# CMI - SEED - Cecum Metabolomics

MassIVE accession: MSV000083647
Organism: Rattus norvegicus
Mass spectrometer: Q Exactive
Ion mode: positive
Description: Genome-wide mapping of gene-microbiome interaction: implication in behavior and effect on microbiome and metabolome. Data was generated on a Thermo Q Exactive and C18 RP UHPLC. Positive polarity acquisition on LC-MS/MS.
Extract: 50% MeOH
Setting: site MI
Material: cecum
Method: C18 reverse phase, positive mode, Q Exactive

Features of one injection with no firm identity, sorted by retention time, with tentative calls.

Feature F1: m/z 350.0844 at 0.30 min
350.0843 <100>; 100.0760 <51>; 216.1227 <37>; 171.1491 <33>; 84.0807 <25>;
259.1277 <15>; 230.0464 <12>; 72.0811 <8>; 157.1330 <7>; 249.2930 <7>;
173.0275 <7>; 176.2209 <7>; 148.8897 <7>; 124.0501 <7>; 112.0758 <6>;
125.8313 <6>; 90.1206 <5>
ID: Low-mass fragments fit 124.0501 C5H6N3O+, 112.0758 C6H10NO+, 100.0760 C5H10NO+, 84.0807 C5H10N+, 72.0811 C4H10N+. Possible markers: 84.0807 (lysine or pipecolate immonium). No confident formula. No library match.

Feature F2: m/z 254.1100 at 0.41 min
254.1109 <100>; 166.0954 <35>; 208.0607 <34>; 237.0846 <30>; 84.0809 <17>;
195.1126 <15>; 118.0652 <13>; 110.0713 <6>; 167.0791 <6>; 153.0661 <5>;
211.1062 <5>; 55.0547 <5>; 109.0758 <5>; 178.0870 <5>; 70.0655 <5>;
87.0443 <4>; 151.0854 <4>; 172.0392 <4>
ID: Precursor loses NH3 to 237.0846. Low-mass fragments fit 109.0758 C6H9N2+, 87.0443 C4H7O2+, 84.0809 C5H10N+, 70.0655 C4H8N+, 55.0547 C4H7+. Possible markers: 84.0809 (lysine or pipecolate immonium). No confident formula. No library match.

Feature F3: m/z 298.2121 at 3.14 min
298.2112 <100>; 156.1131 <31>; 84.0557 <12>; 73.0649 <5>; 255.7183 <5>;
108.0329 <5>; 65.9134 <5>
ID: Low-mass fragments fit 156.1131 C7H14N3O+, 73.0649 C4H9O+. Formula candidates: C15H28N3O3+ (score 0.29, explains 63%). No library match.
